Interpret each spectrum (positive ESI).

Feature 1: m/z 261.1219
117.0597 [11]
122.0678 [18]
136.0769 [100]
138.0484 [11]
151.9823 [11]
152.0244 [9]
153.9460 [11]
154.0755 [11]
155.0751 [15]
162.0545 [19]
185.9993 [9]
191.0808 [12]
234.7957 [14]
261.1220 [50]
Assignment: Tentatively cyclo(tyrosyl-prolyl), O=C1NC(Cc2ccc(O)cc2)C(=O)N2CCCC12 or a related isomer (C14H16N2O3, [M+H]+). A better scan would help confirm this. Elutes at 4.0 min.
Annotated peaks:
136.0769 C8H10NO+
162.0545 C9H8NO2+ (C5H9NO lost)
191.0808 C10H11N2O2+ (C4H6O lost)
261.1220 C14H17N2O3+ (precursor)
Candidates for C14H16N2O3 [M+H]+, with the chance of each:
cyclo(tyrosyl-prolyl), O=C1NC(Cc2ccc(O)cc2)C(=O)N2CCCC12 0.35
none of these 0.65

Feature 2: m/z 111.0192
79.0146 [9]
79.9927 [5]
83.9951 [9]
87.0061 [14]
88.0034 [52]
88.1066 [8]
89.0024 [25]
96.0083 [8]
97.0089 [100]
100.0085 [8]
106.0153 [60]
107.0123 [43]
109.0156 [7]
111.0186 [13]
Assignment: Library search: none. No confident formula. Small ions: 96.0083 C4H2NO2+. Elutes at 5.2 min.

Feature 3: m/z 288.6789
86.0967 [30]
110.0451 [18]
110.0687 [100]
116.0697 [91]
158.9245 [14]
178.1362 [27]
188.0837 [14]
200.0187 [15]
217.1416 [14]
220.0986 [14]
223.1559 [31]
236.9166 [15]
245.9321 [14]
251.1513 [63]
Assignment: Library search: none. No confident formula. Small ions: 86.0967 C5H12N+. Often a marker: 86.0967 (leucine or isoleucine immonium); isomers are possible. Elutes at 4.5 min.

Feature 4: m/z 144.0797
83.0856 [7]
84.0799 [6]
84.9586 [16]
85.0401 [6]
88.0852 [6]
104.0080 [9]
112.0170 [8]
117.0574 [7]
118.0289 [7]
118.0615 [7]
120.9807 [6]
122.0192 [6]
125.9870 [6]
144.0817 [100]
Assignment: Best ion formula, uncertain: C10H10N+. A better scan would help confirm this. Elutes at 4.2 min.

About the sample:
Organism listed for the study: Escherichia coli
Mass spectrometer: maXis 4G
Study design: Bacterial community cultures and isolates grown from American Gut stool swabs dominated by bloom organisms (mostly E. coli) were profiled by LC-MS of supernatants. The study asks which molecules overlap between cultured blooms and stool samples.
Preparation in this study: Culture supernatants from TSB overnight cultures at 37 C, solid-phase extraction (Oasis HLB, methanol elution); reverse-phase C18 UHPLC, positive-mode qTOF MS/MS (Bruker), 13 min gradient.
Material: culture supernatant
Extract: solid-phase extraction, methanol eluate
Medium: tryptic soy broth
Data set: AMG Bloom Attack
